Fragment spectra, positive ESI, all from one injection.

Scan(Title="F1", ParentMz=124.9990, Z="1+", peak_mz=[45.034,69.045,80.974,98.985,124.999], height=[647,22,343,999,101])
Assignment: Ion C2H6O4P+, likely [M+H]+ of C2H5O4P; structure open. (p = 0.74). It comes off at 36.4 min.
Annotated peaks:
- 45.034 = C2H5O+ loss of HPO3
- 80.974 = H2O3P+ loss of C2H4O
- 98.985 = H4O4P+ loss of C2H2
- 124.999 = precursor
Candidates, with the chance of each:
- 0.39 O=P1(O)OCCO1 as [M+H]+
- 0.08 2-Hydroxyethyl phosphate, O=P(O)(O)OCCO as [M+H-H2O]+
- 0.53 something else

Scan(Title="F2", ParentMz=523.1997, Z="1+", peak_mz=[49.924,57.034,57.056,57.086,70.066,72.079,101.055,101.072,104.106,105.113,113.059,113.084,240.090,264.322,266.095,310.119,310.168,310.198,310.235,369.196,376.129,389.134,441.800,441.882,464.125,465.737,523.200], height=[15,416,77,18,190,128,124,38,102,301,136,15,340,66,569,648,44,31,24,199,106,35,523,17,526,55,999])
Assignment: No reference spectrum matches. Formula: undetermined. Precursor loses C3H9N to 464.125. Small ions: 105.113 C3H13N4+, 104.106 C5H14NO+, 101.072 C4H9N2O+, 70.066 C4H8N+, 57.034 C3H5O+. Possible markers: 104.106 (choline), 70.066 (proline immonium). It comes off at 36.4 min.

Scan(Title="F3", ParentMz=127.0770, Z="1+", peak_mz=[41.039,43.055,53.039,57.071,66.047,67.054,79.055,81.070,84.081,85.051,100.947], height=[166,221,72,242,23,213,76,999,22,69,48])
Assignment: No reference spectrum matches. Formula: undetermined. Small ions: 81.070 C6H9+, 79.055 C6H7+, 67.054 C5H7+, 53.039 C4H5+, 43.055 C3H7+, 41.039 C3H5+. It comes off at 36.6 min.

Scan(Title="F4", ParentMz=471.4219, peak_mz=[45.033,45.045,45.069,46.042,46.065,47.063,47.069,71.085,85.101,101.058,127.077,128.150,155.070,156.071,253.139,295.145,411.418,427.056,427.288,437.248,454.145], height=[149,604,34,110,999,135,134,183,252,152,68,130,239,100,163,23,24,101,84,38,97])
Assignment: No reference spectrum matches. Formula: undetermined. Small ions: 85.101 C6H13+, 71.085 C5H11+, 46.065 C2H8N+, 45.033 C2H5O+. It comes off at 36.7 min.

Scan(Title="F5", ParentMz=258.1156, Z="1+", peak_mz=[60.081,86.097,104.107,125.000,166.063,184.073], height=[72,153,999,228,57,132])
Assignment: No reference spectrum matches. Tentative formulas, best first: C12H20NO3S+ (score 0.33, explains 63%). Small ions: 104.107 C5H14NO+, 86.097 C5H12N+, 60.081 C3H10N+. Possible markers: 104.107 (choline). It comes off at 36.7 min.

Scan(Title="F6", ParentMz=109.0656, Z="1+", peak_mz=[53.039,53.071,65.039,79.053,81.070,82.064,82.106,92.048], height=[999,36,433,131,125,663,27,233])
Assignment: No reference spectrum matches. Formula: undetermined. Small ions: 81.070 C6H9+, 65.039 C5H5+, 53.039 C4H5+. It comes off at 36.8 min.

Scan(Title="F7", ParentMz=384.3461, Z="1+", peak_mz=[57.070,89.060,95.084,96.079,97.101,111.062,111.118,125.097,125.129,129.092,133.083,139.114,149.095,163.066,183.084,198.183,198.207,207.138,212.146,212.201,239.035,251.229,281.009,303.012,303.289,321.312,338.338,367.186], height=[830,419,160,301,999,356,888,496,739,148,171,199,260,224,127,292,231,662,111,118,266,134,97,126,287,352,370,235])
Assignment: Ion formula C23H46NO3+; adduct and structure open. It comes off at 37.2 min.

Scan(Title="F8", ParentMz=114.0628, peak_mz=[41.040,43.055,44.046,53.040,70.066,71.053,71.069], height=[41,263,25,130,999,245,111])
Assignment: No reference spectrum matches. Formula: undetermined. It comes off at 38.0 min.

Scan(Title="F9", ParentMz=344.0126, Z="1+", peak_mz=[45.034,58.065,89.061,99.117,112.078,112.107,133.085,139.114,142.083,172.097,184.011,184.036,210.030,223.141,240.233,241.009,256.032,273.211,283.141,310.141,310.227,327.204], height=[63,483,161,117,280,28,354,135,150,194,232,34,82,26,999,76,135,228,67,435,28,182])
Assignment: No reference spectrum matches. Formula: undetermined. Small ions: 99.117 C7H15+, 58.065 C3H8N+, 45.034 C2H5O+. It comes off at 38.4 min.

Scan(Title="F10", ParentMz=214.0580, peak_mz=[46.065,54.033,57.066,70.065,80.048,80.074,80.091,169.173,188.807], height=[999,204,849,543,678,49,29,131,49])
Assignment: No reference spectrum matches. Formula: undetermined. Small ions: 46.065 C2H8N+. It comes off at 38.5 min.

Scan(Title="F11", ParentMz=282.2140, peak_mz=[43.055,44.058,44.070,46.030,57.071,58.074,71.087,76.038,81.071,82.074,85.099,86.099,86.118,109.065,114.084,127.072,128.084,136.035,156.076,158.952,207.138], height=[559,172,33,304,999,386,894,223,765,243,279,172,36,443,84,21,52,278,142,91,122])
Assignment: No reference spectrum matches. Formula: undetermined. Small ions: 57.071 C4H9+. It comes off at 38.9 min.

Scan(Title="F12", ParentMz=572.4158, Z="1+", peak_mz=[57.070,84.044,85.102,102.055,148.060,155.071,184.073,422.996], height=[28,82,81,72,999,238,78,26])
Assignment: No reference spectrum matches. Tentative formulas, best first: C31H58NO8+ (score 0.42, explains 77%). Small ions: 155.071 C8H11O3+, 102.055 C4H8NO2+, 85.102 C6H13+, 84.044 C4H6NO+. It comes off at 39.3 min.

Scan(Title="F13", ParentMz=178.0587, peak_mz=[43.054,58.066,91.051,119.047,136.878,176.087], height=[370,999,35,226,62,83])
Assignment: Ion formula probably C6H9N3NaO2+. The call may need more than this one scan. (p = 0.68). It comes off at 39.5 min.
Annotated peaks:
- 43.054 = C3H7+
- 58.066 = C3H8N+
Candidates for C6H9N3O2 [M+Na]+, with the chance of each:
- 0.55 histidine, NC(Cc1c[nH]cn1)C(=O)O
- 0.45 something else

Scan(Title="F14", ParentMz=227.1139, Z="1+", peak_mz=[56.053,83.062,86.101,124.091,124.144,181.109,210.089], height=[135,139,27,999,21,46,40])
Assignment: Ion formula probably C9H15N4O3+. A better scan would help confirm this. Some main peaks are unassigned, so the spectrum may be mixed. It comes off at 39.7 min.

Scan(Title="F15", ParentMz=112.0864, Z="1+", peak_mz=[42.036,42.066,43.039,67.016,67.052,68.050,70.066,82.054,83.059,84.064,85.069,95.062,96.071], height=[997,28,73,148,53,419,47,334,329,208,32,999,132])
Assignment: Ion formula probably C5H10N3+. This ion alone may not settle the call. It comes off at 39.8 min.

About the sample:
Organism: Homo sapiens
Mass spectrometer: 6545 Q-TOF LC/MS
Study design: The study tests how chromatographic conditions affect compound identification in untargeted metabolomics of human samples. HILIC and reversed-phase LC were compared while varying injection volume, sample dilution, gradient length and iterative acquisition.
Sample: dose: 10 uL injection; gradient duration: 120 min
Data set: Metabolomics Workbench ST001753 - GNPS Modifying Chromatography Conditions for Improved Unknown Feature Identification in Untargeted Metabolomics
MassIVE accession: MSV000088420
